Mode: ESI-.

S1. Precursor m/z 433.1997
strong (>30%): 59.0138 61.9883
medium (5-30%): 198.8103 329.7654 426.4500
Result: Low-mass fragments fit 59.0138 C2H3O2-. No formula scored well. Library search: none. CE 27.5.

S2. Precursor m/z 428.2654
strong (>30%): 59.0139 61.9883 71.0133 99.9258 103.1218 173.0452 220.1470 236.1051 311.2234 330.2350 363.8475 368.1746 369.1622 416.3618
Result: Tentative composition C22H38NO7-. CE 27.5.
Annotated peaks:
59.0139 C2H3O2-
71.0133 C3H3O2-
173.0452 C7H9O5-
220.1470 C14H20O2-•
236.1051 C13H16O4-•
311.2234 C18H31O4-

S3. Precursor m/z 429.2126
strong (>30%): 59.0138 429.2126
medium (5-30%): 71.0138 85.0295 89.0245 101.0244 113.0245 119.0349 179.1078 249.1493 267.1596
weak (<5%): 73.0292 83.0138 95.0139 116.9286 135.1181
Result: Likely formula C21H34O9 ([M-H]-, ion C21H33O9-). CE 27.5.
Annotated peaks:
59.0138 C2H3O2-
71.0138 C3H3O2-
85.0295 C4H5O2-
89.0245 C3H5O3-
101.0244 C4H5O3-
113.0245 C5H5O3-
119.0349 C4H7O4-
135.1181 C10H15-
179.1078 C11H15O2-
249.1493 C15H21O3-
267.1596 C15H23O4-
429.2126 C21H33O9- (precursor)

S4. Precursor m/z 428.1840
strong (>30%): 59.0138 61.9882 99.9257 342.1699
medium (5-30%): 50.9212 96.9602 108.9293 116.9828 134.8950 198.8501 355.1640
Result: Low-mass fragments fit 59.0138 C2H3O2-. Ranked ion formulas (unconfirmed): C20H31NO7P- (57% of fragment height). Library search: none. CE 27.5.

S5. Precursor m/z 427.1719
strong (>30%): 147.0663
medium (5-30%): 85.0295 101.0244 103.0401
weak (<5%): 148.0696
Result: Tentative composition C19H27N2O9-. CE 27.5.
Annotated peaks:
85.0295 C4H5O2-
101.0244 C4H5O3-
103.0401 C4H7O3-
147.0663 C6H11O4-

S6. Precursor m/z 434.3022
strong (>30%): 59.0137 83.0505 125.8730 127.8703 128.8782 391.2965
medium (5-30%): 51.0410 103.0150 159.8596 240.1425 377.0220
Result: Neutral losses: HNCO to 391.2965. Low-mass fragments fit 83.0505 C5H7O-, 59.0137 C2H3O2-. No formula scored well. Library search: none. CE 27.5.

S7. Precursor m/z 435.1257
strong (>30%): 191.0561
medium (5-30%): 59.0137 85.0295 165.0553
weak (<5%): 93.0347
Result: Low-mass fragments fit 85.0295 C4H5O2-, 59.0137 C2H3O2-. No formula scored well. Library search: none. CE 27.5.

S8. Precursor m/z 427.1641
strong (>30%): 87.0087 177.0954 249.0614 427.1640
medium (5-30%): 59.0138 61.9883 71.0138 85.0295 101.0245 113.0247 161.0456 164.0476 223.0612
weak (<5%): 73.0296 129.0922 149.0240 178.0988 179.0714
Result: Low-mass fragments fit 161.0456 C6H9O5-, 113.0247 C5H5O3-, 101.0245 C4H5O3-, 87.0087 C3H3O3-, 85.0295 C4H5O2-, 73.0296 C3H5O2-, 71.0138 C3H3O2-, 59.0138 C2H3O2-. Ranked ion formulas (unconfirmed): C17H31O10S- (85% of fragment height). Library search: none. CE 27.5.

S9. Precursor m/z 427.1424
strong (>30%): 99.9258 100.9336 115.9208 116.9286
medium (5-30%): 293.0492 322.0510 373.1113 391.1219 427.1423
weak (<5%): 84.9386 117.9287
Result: Neutral losses: 2 H2O to 391.1219, 3 H2O to 373.1113. No formula scored well. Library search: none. CE 27.5.

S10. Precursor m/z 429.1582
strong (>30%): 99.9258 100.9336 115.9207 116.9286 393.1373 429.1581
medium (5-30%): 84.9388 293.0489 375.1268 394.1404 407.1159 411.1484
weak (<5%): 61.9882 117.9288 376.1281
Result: Neutral losses: 2 H2O to 393.1373, 3 H2O to 375.1268. No formula scored well. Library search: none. CE 27.5.

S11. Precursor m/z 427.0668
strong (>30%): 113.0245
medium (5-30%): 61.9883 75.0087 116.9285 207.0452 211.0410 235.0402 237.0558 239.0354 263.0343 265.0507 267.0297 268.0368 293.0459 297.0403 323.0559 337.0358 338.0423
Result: Tentative composition C21H15O10-. CE 27.5.
Annotated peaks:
75.0087 C2H3O3-
113.0245 C5H5O3-
211.0410 C13H7O3-
237.0558 C15H9O3-
265.0507 C16H9O4-
293.0459 C17H9O5-
297.0403 C16H9O6-
323.0559 C18H11O6-

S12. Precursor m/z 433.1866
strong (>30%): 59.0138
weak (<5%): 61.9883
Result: Likely formula C23H30O8 ([M-H]-, ion C23H29O8-). CE 27.5.
Annotated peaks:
59.0138 C2H3O2-

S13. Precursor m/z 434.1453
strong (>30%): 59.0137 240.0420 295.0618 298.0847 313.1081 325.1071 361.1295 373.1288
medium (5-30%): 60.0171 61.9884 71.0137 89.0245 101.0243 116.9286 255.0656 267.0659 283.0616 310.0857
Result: Tentative composition C21H24NO9-. CE 27.5.
Annotated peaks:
59.0137 C2H3O2-
71.0137 C3H3O2-
89.0245 C3H5O3-
101.0243 C4H5O3-
255.0656 C15H11O4-
267.0659 C16H11O4-
283.0616 C16H11O5-
298.0847 C17H14O5-•
310.0857 C18H14O5-•
313.1081 C18H17O5-
361.1295 C19H21O7- loss of C2H3NO2
373.1288 C20H21O7- loss of CH3NO2

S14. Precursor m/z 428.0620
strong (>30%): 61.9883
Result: Ranked ion formulas (unconfirmed): C20H14NO10- (69% of fragment height); C12H18N3O12S- (69% of fragment height). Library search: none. CE 27.5.

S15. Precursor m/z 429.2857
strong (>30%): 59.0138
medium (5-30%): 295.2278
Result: Tentative composition C23H41O7-. CE 27.5.
Annotated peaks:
59.0138 C2H3O2-
295.2278 C18H31O3-

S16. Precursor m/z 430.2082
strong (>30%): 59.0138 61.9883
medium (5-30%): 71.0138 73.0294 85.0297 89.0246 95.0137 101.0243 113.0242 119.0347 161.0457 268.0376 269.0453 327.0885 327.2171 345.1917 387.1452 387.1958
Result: Tentative composition C20H32NO9-. CE 27.5.
Annotated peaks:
59.0138 C2H3O2-
71.0138 C3H3O2-
73.0294 C3H5O2-
85.0297 C4H5O2-
89.0246 C3H5O3-
95.0137 C5H3O2-
101.0243 C4H5O3-
113.0242 C5H5O3-
119.0347 C4H7O4-
161.0457 C6H9O5-
327.2171 C18H31O5-
345.1917 C17H29O7- loss of C3H3NO2

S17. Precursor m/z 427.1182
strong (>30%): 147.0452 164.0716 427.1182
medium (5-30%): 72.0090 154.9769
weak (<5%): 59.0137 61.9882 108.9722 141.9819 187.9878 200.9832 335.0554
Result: Ranked ion formulas (unconfirmed): C18H23N2O8S- (71% of fragment height); C21H20ClN4O4- (74% of fragment height). If right, neutral C18H24N2O8S, [M-H]-. Under C18H23N2O8S-: fragment formulas: 200.9832 C2H5N2O7S-, 187.9878 C2H6NO7S-, 164.0716 C9H10NO2-, 147.0452 C9H7O2-, 141.9819 CH4NO5S-, 72.0090 C2H2NO2-, 59.0137 C2H3O2-. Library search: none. CE 27.5.

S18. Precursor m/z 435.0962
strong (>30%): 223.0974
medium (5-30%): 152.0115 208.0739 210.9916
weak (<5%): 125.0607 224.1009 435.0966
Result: Ranked ion formulas (unconfirmed): C17H23O11S- (93% of fragment height). If right, neutral C17H24O11S, [M-H]-. Under C17H23O11S-: fragment formulas: 223.0974 C12H15O4-, 210.9916 C5H7O7S-. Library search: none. CE 27.5.

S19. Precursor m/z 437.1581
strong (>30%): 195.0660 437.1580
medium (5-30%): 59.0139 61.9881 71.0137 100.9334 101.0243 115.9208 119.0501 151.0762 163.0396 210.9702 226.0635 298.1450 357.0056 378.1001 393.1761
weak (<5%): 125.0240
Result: Low-mass fragments fit 119.0501 C8H7O-, 101.0243 C4H5O3-, 71.0137 C3H3O2-, 59.0139 C2H3O2-. No formula scored well. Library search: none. CE 27.5.

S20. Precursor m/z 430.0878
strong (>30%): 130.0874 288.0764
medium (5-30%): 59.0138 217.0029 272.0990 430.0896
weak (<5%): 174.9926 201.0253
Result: Low-mass fragments fit 130.0874 C6H12NO2-, 59.0138 C2H3O2-. No formula scored well. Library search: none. CE 27.5.

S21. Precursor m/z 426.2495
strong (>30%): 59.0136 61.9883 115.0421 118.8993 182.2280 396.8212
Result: Tentative composition C22H36NO7-. CE 27.5.
Annotated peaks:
59.0136 C2H3O2-
115.0421 C8H5N-•

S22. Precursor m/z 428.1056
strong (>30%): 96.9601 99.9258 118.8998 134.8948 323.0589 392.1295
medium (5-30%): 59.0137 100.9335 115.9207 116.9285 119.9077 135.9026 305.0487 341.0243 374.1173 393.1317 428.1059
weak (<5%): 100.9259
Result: Neutral losses: HCl to 392.1295. Low-mass fragments fit 59.0137 C2H3O2-. No formula scored well. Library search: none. CE 27.5.

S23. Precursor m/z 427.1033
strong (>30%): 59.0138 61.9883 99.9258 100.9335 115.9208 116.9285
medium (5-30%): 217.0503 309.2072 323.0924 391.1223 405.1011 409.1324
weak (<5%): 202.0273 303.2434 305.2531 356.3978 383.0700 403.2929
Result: Tentative composition C22H19O9-. Some main peaks are unassigned, so the spectrum may be mixed. CE 27.5.

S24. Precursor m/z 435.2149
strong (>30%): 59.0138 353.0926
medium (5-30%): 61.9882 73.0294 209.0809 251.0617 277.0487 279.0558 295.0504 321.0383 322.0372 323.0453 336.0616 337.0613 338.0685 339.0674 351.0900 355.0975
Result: Low-mass fragments fit 73.0294 C3H5O2-, 59.0138 C2H3O2-. No formula scored well. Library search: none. CE 27.5.

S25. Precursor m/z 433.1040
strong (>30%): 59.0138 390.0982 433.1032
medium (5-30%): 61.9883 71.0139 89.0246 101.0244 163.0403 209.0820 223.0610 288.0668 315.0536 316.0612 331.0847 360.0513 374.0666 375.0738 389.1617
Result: Neutral losses: HNCO to 390.0982. Ranked ion formulas (unconfirmed): C23H17N2O7- (86% of fragment height). Under C23H17N2O7-: main product ions: 390.0982 C22H16NO6-, 374.0666 C21H12NO6-, 316.0612 C19H10NO4-, 288.0668 C18H10NO3-, 223.0610 C11H11O5-, 163.0403 C9H7O3-, 101.0244 C4H5O3-, 89.0246 C3H5O3-, 71.0139 C3H3O2-, 59.0138 C2H3O2-. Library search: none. CE 27.5.

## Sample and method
Study organism: Rostellularia procumbens
Acquired on: Q Exactive
Study: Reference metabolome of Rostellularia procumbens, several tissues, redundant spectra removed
